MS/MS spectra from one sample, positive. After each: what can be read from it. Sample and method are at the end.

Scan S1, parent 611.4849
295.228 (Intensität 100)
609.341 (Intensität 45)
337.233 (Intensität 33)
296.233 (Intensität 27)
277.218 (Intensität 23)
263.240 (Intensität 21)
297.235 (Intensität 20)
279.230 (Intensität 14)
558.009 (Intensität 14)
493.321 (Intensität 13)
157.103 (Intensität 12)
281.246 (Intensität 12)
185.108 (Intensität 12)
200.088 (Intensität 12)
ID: Best ion formula, uncertain: C36H67O7+. This scan alone may not settle the call. Elutes at 5.6 min.

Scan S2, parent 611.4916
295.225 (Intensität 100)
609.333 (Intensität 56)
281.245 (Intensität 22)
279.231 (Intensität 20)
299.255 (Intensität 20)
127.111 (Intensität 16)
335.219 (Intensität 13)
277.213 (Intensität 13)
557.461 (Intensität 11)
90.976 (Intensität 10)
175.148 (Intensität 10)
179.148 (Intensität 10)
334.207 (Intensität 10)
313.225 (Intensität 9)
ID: Best ion formula, uncertain: C36H67O7+. This scan alone may not settle the call. Estimated probability 0.73. Elutes at 5.6 min.
Peak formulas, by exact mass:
  127.111: C8H15O+
  175.148: C13H19+
  279.231: C18H31O2+
  281.245: C18H33O2+
  295.225: C18H31O3+
  299.255: C18H35O3+
  335.219: C20H31O4+
  557.461: C36H61O4+ (3 H2O lost)

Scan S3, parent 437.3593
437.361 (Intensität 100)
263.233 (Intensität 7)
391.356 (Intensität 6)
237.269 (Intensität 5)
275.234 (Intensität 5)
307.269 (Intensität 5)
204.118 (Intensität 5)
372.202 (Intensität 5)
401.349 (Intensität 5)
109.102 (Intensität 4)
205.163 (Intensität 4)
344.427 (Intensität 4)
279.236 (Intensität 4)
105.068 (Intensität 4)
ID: Best ion formula, uncertain: C27H49O4+. This scan alone may not settle the call. Elutes at 5.6 min.

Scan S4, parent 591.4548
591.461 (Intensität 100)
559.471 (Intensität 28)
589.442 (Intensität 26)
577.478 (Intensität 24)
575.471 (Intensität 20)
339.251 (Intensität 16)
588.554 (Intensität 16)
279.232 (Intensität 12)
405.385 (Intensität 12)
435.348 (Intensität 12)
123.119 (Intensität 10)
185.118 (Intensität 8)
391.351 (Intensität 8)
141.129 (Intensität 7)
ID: Best ion formula, uncertain: C36H63O6+. This scan alone may not settle the call. Elutes at 5.6 min.

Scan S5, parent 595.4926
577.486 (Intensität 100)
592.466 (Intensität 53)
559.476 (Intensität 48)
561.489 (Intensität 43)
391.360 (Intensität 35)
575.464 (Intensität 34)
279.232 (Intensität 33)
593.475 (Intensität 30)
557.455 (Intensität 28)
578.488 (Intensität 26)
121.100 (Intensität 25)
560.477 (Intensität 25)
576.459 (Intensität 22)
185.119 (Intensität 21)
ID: Best ion formula, uncertain: C36H67O6+. Estimated probability 0.59. Elutes at 5.7 min.
Peak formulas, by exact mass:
  121.100: C9H13+
  185.119: C10H17O3+
  279.232: C18H31O2+
  391.360: C26H47O2+
  559.476: C36H63O4+ (2 H2O lost)
  577.486: C36H65O5+ (H2O lost)

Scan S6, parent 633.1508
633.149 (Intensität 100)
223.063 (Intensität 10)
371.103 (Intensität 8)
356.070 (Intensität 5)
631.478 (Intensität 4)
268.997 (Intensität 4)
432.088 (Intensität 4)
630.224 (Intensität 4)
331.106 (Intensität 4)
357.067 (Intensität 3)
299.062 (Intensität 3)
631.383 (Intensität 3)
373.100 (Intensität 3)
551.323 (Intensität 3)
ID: Best ion formula, uncertain: C27H30NaO16+. This ion alone may not settle the call. Estimated probability 0.76. Elutes at 5.7 min.
Peak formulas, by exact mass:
  268.997: C3H9O14+
  299.062: C9H15O11+
  373.100: C12H21O13+
  633.149: C27H30NaO16+ precursor

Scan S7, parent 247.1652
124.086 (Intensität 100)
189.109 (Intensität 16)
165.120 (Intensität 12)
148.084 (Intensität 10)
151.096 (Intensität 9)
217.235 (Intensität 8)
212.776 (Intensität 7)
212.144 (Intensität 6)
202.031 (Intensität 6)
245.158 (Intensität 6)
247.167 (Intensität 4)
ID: Composition C12H19N6+; not identified further. This scan alone may not settle the call. Estimated probability 0.95. Elutes at 5.8 min.
Peak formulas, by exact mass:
  124.086: C6H10N3+ (C6H9N3 lost)
  151.096: C7H11N4+ (C5H8N2 lost)
  247.167: C12H19N6+ precursor

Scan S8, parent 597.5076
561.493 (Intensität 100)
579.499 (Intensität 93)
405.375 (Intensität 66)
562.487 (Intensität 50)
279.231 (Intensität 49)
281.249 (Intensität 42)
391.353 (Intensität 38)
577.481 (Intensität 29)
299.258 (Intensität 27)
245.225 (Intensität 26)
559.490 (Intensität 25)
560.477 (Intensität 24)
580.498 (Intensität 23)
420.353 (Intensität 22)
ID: Best ion formula, uncertain: C36H69O6+. Estimated probability 0.69. Elutes at 5.9 min.
Peak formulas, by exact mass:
  245.225: C18H29+
  279.231: C18H31O2+
  281.249: C18H33O2+
  299.258: C18H35O3+
  391.353: C26H47O2+
  405.375: C27H49O2+ (C9H20O4 lost)
  559.490: C33H67O6+ (C3H2 lost)
  561.493: C36H65O4+ (2 H2O lost)
  579.499: C36H67O5+ (H2O lost)

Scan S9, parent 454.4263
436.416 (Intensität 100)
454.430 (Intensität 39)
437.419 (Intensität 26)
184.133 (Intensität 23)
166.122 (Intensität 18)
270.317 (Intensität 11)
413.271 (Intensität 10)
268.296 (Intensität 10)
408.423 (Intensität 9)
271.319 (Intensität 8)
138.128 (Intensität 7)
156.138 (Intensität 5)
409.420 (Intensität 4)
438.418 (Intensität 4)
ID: [M+H]+ of C28H55NO3; a weak lead is 10-(octadecylamino)-10-oxodecanoic acid, CCCCCCCCCCCCCCCCCCNC(=O)CCCCCCCCC(=O)O or something close to it. Estimated probability 0.64. Elutes at 5.9 min.
Peak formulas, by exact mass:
  138.128: C9H16N+
  156.138: C9H18NO+
  166.122: C10H16NO+
  184.133: C10H18NO2+
  270.317: C18H40N+ (C10H16O3 lost)
  408.423: C27H54NO+ (CH2O2 lost)
  436.416: C28H54NO2+ (H2O lost)
  454.430: C28H56NO3+ precursor
Candidates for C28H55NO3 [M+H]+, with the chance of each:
  0.64 10-(octadecylamino)-10-oxodecanoic acid, CCCCCCCCCCCCCCCCCCNC(=O)CCCCCCCCC(=O)O
  0.36 something else

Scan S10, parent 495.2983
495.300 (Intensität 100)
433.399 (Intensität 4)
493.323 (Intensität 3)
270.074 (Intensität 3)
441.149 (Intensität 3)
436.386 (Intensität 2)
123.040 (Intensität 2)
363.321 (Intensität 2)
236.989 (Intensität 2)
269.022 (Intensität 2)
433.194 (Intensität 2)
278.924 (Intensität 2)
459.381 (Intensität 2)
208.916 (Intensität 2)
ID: Composition C29H45NaO3P+; not identified further. This ion alone may not settle the call. Elutes at 5.9 min.

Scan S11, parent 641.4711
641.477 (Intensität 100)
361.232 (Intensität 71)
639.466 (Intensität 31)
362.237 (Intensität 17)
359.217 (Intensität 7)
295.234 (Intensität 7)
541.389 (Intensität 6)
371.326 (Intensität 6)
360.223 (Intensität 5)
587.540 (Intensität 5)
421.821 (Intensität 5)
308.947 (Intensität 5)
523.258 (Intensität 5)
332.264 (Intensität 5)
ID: Best ion formula, uncertain: C40H65O6+. This scan alone may not settle the call. Elutes at 5.9 min.

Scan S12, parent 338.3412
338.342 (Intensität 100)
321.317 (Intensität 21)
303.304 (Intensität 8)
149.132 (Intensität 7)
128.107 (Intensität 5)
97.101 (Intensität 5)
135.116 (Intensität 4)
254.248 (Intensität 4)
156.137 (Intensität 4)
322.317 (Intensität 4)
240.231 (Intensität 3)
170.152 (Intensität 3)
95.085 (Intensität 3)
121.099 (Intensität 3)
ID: Tentatively the lipid FA 22:1 amide (C22H43NO, [M+H]+). Estimated probability 0.52. Elutes at 5.9 min.
Peak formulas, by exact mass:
  95.085: C7H11+
  97.101: C7H13+
  128.107: C7H14NO+
  135.116: C10H15+
  149.132: C11H17+ (C11H27NO lost)
  156.137: C9H18NO+ (C13H26 lost)
  240.231: C15H30NO+ (C7H14 lost)
  254.248: C16H32NO+ (C6H12 lost)
  303.304: C22H39+ (H2O + NH3 lost)
  321.317: C22H41O+ (NH3 lost)
  338.342: C22H44NO+ precursor

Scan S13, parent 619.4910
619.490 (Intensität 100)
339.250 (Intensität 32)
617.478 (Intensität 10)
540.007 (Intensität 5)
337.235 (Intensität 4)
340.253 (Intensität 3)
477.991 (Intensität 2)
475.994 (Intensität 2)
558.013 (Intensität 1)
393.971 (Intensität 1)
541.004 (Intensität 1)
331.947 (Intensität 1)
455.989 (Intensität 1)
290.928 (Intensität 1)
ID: Best ion formula, uncertain: C36H68NaO6+. This ion alone may not settle the call. Estimated probability 0.75. Elutes at 5.9 min.

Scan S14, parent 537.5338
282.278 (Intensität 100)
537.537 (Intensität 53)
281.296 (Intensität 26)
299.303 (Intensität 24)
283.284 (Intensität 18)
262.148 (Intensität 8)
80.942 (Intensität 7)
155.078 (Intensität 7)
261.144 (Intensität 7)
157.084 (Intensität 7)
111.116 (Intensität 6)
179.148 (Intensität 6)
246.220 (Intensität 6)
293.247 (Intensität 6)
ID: Best ion formula, uncertain: C34H69N2O2+. Estimated probability 0.58. Elutes at 6.0 min.
Peak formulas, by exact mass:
  111.116: C8H15+
  246.220: C17H28N+
  281.296: C18H37N2+
  282.278: C18H36NO+
  293.247: C19H33O2+
  299.303: C18H39N2O+
  537.537: C34H69N2O2+ precursor
Candidates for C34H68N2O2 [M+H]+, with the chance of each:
  0.38 N-[2-(hexadecanoylamino)ethyl]hexadecanamide, CCCCCCCCCCCCCCCC(=O)NCCNC(=O)CCCCCCCCCCCCCCC
  0.62 something else

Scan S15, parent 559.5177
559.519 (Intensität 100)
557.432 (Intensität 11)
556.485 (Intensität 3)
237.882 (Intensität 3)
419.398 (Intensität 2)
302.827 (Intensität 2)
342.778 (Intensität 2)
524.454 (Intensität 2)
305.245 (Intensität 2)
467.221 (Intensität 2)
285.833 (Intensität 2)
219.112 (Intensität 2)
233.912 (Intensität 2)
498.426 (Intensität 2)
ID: Best ion formula, uncertain: C34H68N2NaO2+. This ion alone may not settle the call. Elutes at 6.0 min.

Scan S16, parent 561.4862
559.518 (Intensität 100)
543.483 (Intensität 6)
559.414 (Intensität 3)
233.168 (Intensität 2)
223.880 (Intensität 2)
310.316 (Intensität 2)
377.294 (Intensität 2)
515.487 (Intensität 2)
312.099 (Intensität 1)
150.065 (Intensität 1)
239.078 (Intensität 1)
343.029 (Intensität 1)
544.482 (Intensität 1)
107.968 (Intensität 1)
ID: Best ion formula, uncertain: C36H65O4+. This scan alone may not settle the call. Some main peaks are unassigned, so the spectrum may be mixed. Elutes at 6.1 min.

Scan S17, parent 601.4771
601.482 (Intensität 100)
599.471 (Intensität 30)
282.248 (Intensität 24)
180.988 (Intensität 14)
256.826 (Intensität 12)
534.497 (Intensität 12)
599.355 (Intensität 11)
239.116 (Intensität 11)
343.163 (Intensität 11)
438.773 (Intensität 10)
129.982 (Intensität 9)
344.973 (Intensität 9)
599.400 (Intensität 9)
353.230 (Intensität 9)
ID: Best ion formula, uncertain: C38H65O5+. This scan alone may not settle the call. Elutes at 6.1 min.

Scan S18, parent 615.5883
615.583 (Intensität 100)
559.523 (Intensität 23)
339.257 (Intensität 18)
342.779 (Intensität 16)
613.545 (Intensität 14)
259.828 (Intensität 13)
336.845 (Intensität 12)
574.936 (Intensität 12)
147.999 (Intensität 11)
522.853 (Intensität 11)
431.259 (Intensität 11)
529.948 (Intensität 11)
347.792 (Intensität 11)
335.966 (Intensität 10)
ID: Best ion formula, uncertain: C38H76N2NaO2+. This ion alone may not settle the call. Some main peaks are unassigned, so the spectrum may be mixed. Elutes at 6.2 min.

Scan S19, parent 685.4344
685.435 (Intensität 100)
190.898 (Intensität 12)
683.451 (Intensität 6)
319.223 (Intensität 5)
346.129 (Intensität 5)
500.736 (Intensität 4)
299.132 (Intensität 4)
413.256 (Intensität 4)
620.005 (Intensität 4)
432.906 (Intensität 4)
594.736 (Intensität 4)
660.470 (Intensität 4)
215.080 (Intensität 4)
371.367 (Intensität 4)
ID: Composition C42H63NaO4P+; not identified further. This ion alone may not settle the call. Elutes at 6.2 min.

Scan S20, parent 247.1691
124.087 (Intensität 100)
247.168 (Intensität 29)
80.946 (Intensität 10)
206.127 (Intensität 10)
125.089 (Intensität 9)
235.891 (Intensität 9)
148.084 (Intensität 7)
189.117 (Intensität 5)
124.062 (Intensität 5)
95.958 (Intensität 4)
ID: Best ion formula, uncertain: C12H19N6+. This scan alone may not settle the call. Estimated probability 0.89. Elutes at 6.2 min.
Peak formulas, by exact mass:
  124.087: C6H10N3+ (C6H9N3 lost)
  247.168: C12H19N6+ precursor

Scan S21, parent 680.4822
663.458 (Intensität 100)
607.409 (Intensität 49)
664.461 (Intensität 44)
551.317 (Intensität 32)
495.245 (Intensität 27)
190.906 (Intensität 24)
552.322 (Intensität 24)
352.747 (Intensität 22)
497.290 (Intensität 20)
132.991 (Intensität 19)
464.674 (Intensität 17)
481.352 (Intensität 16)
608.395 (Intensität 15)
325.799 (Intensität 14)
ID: Best ion formula, uncertain: C42H67NO4P+. This scan alone may not settle the call. Elutes at 6.3 min.

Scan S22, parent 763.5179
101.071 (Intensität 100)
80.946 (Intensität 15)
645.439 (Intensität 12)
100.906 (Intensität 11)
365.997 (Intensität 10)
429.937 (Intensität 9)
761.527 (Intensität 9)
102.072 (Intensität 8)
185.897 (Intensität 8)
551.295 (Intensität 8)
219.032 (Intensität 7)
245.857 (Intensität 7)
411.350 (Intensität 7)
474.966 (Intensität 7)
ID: Best ion formula, uncertain: C42H77NaO8P+. This ion alone may not settle the call. Some main peaks are unassigned, so the spectrum may be mixed. Elutes at 6.3 min.

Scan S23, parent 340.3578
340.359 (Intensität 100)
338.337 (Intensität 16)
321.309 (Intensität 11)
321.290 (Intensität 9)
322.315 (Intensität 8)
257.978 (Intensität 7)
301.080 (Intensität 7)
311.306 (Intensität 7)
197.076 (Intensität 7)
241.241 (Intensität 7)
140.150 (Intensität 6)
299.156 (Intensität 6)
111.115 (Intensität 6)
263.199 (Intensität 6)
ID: Best ion formula, uncertain: C22H46NO+. This scan alone may not settle the call. Elutes at 6.3 min.

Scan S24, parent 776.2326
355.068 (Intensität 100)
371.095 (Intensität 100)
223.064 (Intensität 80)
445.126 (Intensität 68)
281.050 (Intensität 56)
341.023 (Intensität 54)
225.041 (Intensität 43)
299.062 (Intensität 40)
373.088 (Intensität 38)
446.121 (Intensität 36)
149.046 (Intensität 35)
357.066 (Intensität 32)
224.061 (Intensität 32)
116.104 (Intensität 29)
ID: No confident formula. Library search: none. Elutes at 6.4 min.

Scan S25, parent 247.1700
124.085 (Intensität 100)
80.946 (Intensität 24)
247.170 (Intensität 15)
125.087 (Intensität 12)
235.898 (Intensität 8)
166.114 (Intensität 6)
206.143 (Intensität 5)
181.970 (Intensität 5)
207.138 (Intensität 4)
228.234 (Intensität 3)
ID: Best ion formula, uncertain: C16H23O2+. This scan alone may not settle the call. Some main peaks are unassigned, so the spectrum may be mixed. Elutes at 6.9 min.

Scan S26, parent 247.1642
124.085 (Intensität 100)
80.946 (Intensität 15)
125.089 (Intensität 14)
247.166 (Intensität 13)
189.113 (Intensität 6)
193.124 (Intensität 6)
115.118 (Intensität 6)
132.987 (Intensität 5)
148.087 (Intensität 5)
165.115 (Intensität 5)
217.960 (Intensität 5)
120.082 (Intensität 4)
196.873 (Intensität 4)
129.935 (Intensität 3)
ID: Best ion formula, uncertain: C12H19N6+. This scan alone may not settle the call. Estimated probability 0.85. Elutes at 6.9 min.
Peak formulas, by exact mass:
  120.082: C8H10N+ (C4H9N5 lost)
  124.085: C6H10N3+ (C6H9N3 lost)
  148.087: C8H10N3+ (C4H9N3 lost)
  165.115: C8H13N4+ (C4H6N2 lost)
  189.113: C10H13N4+ (C2H6N2 lost)
  247.166: C12H19N6+ precursor

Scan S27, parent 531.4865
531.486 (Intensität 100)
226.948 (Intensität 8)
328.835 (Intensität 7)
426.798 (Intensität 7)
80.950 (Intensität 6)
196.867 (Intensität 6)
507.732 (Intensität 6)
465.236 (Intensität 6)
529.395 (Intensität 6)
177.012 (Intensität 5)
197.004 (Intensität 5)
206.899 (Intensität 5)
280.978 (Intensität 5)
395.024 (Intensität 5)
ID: Composition C32H64N2NaO2+; not identified further. This ion alone may not settle the call. Elutes at 7.1 min.

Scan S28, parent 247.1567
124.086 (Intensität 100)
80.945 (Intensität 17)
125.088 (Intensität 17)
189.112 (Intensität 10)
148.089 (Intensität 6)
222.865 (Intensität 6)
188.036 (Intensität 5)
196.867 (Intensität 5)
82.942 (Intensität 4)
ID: Ranked ion formulas (unconfirmed): C13H19N4O+, score 0.10. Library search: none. Elutes at 7.1 min.

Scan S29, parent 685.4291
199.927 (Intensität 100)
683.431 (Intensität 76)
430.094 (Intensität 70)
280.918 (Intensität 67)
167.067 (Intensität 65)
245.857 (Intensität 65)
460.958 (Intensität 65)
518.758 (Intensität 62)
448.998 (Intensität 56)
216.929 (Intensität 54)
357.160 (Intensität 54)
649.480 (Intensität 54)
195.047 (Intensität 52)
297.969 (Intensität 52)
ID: Reads as siloxane background ion. This scan alone may not settle the call. Estimated probability 0.81. Elutes at 7.2 min.

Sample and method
Species: Homo sapiens
Acquired on: maXis
Preparation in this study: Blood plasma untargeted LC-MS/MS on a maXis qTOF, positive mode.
Clinical group: before antibiotics
Method: LC-MS/MS positive mode maXis
Time: 060 min after dosing
Treatment: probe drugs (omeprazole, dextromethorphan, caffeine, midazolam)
Material: blood plasma
Project: INN - Drug Metabolism Blood
MassIVE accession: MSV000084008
